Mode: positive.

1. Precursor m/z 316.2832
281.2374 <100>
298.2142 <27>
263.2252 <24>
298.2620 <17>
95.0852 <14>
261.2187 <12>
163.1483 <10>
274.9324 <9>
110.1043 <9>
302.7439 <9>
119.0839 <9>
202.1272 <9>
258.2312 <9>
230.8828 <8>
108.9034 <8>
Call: Best ion formula, uncertain: C18H38NO3+. Elutes at 8.2 min.

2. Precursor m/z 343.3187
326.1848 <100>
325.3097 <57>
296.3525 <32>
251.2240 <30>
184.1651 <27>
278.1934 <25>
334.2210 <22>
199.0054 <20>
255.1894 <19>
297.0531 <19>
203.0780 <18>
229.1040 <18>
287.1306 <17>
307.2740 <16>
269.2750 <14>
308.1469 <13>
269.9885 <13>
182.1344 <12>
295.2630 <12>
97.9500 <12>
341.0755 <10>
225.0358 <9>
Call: Best ion formula, uncertain: C21H43O3+. Some main peaks are unassigned, so the spectrum may be mixed. Elutes at 10.7 min.

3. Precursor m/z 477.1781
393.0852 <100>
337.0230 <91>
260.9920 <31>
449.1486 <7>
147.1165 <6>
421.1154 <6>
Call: Ion C21H35O8P2+, likely [M+H]+ of C21H34O8P2; structure open. Elutes at 10.1 min.
Structure candidates for C21H34O8P2 [M+H]+, most likely first: CCOP1(=O)OCC2(CO1)COP(=O)(Oc1ccc(C(C)(C)C)cc1C(C)(C)C)OC2 (in silico) (0.11); CCOP1(=O)OCC2(CO1)COP(=O)(Oc1c(C(C)(C)C)cccc1C(C)(C)C)OC2 (in silico) (0.04); none of these (0.85)
Assigned peaks: 449.1486: C19H31O8P2+; 421.1154: C17H27O8P2+; 393.0852: C15H23O8P2+; 337.0230: C11H15O8P2+; 260.9920: C5H11O8P2+; 147.1165: C11H15+

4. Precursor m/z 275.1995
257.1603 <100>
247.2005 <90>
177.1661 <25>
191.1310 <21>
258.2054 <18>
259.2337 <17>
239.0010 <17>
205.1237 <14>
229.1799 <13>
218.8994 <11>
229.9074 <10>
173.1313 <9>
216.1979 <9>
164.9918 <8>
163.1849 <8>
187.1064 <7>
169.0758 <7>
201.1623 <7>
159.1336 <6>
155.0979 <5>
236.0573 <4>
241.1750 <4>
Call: Composition C18H27O2+; not identified further. A better scan would help confirm this. Some main peaks are unassigned, so the spectrum may be mixed. Elutes at 7.0 min.

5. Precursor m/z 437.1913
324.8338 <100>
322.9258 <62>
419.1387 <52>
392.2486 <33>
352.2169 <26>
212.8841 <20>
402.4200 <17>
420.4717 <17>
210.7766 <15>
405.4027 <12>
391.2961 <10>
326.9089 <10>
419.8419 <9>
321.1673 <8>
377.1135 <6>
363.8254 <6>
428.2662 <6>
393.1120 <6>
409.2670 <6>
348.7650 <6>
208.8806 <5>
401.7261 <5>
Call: Best ion formula, uncertain: C24H30NaO6+. Elutes at 8.5 min.

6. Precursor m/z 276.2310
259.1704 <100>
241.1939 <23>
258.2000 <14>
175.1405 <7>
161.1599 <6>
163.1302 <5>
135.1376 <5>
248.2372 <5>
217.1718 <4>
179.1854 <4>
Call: Composition C18H30NO+; not identified further. A better scan would help confirm this. Some main peaks are unassigned, so the spectrum may be mixed. Elutes at 8.1 min.

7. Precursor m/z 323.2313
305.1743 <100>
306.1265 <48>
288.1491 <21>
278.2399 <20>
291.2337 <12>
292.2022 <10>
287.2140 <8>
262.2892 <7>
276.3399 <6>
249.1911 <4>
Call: Composition C18H31N2O3+; not identified further. A better scan would help confirm this. Some main peaks are unassigned, so the spectrum may be mixed. Elutes at 8.2 min.

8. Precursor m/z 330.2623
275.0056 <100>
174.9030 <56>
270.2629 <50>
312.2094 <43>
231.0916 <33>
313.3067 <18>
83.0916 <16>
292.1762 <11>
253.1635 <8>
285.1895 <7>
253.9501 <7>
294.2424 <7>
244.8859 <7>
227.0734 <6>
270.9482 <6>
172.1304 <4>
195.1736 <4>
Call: Best ion formula, uncertain: C18H36NO4+. Some main peaks are unassigned, so the spectrum may be mixed. Elutes at 9.1 min.

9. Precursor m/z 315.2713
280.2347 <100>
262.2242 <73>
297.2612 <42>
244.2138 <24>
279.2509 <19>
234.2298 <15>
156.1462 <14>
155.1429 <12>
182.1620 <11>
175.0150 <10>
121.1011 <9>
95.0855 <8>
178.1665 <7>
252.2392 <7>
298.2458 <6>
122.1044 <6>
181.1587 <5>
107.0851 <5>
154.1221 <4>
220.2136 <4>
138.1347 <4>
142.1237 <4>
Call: Neutral losses: H2O to 297.2612, H2O + NH3 to 280.2347, 2 H2O to 279.2509. By mass alone: 155.1429 C10H19O+, 95.0855 C7H11+. No formula scored well. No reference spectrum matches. Elutes at 10.1 min.

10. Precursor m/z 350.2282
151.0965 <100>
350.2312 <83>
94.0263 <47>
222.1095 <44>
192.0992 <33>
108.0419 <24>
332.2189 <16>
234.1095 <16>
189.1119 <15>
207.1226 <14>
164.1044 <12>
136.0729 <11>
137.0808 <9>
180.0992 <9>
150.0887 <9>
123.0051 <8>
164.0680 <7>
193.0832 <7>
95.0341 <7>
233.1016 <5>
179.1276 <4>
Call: Ion C18H33NNaO4+, likely [M+Na]+ of C18H33NO4; structure open. Elutes at 10.3 min.
Assigned peaks: 350.2312: C18H33NNaO4+ (precursor); 332.2189: C18H31NNaO3+; 234.1095: C11H17NNaO3+; 222.1095: C10H17NNaO3+; 193.0832: C9H14NaO3+; 192.0992: C9H15NNaO2+; 189.1119: C9H17O4+; 180.0992: C8H15NNaO2+; 179.1276: C8H19O4+; 164.1044: C8H15NNaO+; 164.0680: C7H11NNaO2+; 151.0965: C6H15O4+; 150.0887: C7H13NNaO+; 137.0808: C5H13O4+; 136.0729: C6H11NNaO+; 123.0051: C4H4NaO3+; 108.0419: C4H7NNaO+; 95.0341: C2H7O4+; 94.0263: C3H5NNaO+

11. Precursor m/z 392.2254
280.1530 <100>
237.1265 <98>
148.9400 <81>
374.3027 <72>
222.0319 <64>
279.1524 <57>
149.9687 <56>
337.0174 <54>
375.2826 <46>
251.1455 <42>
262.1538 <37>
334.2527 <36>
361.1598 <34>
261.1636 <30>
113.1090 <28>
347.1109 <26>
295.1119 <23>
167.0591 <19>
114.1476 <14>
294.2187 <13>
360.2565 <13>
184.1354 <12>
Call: No formula scored well. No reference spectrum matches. Elutes at 8.7 min.

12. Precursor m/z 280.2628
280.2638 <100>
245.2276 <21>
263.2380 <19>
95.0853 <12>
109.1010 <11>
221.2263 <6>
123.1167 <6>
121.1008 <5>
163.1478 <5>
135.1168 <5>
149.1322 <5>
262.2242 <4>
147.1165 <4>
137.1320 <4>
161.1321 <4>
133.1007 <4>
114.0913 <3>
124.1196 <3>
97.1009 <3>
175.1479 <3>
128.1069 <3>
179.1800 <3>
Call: Composition C18H34NO+; not identified further. Elutes at 10.0 min.
Assigned peaks: 280.2638: C18H34NO+ (precursor); 221.2263: C16H29+; 179.1800: C13H23+; 163.1478: C12H19+; 149.1322: C11H17+; 147.1165: C11H15+; 137.1320: C10H17+; 135.1168: C10H15+; 133.1007: C10H13+; 128.1069: C7H14NO+; 123.1167: C9H15+; 121.1008: C9H13+; 114.0913: C6H12NO+; 109.1010: C8H13+; 97.1009: C7H13+; 95.0853: C7H11+

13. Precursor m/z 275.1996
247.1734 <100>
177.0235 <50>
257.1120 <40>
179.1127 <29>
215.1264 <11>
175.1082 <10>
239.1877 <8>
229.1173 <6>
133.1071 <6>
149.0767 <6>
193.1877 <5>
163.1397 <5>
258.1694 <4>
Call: Composition C18H27O2+; not identified further. A better scan would help confirm this. Some main peaks are unassigned, so the spectrum may be mixed. Elutes at 9.2 min.

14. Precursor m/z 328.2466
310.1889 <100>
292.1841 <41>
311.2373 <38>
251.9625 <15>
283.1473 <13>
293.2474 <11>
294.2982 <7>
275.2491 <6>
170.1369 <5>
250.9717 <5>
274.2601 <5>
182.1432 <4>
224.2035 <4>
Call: Best ion formula, uncertain: C18H34NO4+. Some main peaks are unassigned, so the spectrum may be mixed. Elutes at 7.0 min.

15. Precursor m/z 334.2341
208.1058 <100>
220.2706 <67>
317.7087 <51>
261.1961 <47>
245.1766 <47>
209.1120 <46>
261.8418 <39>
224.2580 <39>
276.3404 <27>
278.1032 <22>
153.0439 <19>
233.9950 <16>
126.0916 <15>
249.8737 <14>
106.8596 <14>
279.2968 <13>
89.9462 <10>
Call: Composition C18H33NNaO3+; not identified further. This ion alone may not settle the call. Elutes at 10.5 min.

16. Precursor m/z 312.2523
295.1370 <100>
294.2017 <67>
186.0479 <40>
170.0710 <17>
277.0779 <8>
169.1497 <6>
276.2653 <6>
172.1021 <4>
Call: Composition C18H34NO3+; not identified further. A better scan would help confirm this. Some main peaks are unassigned, so the spectrum may be mixed. Elutes at 10.5 min.

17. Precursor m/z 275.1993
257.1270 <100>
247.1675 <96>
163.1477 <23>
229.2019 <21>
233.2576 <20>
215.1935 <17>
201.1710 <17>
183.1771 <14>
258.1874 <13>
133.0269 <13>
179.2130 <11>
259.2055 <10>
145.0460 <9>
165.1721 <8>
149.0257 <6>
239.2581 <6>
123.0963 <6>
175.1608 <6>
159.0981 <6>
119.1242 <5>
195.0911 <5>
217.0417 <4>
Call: Best ion formula, uncertain: C18H27O2+. A better scan would help confirm this. Some main peaks are unassigned, so the spectrum may be mixed. Elutes at 8.1 min.

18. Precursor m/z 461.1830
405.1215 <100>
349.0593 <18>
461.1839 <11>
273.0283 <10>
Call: Neutral losses: C4H8 to 405.1215. Ranked ion formulas (unconfirmed): C21H35O7P2+ 0.37; C26H31NaO4P+ 0.12. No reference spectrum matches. Elutes at 9.9 min.

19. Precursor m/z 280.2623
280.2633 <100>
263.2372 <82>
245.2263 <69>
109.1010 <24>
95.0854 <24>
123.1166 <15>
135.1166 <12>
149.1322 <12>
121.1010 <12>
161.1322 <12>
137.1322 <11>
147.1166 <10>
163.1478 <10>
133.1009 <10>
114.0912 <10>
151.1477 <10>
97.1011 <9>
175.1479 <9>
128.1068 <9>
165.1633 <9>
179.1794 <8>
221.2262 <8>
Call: Ion C18H34NO+, likely [M+H]+ of C18H33NO; structure open. Likely class: Fatty Acyls. Elutes at 9.0 min.
Assigned peaks: 280.2633: C18H34NO+ (precursor); 263.2372: C18H31O+; 245.2263: C18H29+; 221.2262: C16H29+; 179.1794: C13H23+; 165.1633: C12H21+; 163.1478: C12H19+; 151.1477: C11H19+; 149.1322: C11H17+; 147.1166: C11H15+; 137.1322: C10H17+; 135.1166: C10H15+; 133.1009: C10H13+; 128.1068: C7H14NO+; 123.1166: C9H15+; 121.1010: C9H13+; 114.0912: C6H12NO+; 109.1010: C8H13+; 97.1011: C7H13+; 95.0854: C7H11+

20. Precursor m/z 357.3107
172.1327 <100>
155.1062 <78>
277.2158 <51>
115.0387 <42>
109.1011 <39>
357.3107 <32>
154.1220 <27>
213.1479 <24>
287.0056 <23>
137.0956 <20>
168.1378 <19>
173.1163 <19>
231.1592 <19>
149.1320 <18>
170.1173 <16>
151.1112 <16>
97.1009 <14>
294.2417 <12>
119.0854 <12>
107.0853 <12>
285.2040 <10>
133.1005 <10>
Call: By mass alone: 170.1173 C9H16NO2+, 155.1062 C9H15O2+, 149.1320 C11H17+, 133.1005 C10H13+, 119.0854 C9H11+, 115.0387 C5H7O3+, 109.1011 C8H13+, 107.0853 C8H11+, 97.1009 C7H13+. Ranked ion formulas (unconfirmed): C20H41N2O3+ 0.12. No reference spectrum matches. Elutes at 8.4 min.

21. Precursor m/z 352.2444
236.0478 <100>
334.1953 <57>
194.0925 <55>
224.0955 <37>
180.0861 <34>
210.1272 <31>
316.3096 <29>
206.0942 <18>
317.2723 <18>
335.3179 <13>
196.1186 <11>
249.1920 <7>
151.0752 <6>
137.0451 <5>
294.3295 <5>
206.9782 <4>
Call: Composition C18H35NNaO4+; not identified further. A better scan would help confirm this. Some main peaks are unassigned, so the spectrum may be mixed. Elutes at 7.6 min.

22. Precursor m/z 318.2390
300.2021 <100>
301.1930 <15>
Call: Composition C18H33NNaO2+; not identified further. This ion alone may not settle the call. Some main peaks are unassigned, so the spectrum may be mixed. Elutes at 8.8 min.

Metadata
Species: Mus musculus
MS platform: LTQ Orbitrap Velos
Material: brain cortex
Treatment: mock (PBS)
Time: 6 days
Method: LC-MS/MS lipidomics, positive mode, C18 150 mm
Extract: MPLEx chloroform/methanol, lipid phase
Strain: C57BL/6J
Study: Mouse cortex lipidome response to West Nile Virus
Tags: omics, lipidomics, WNV
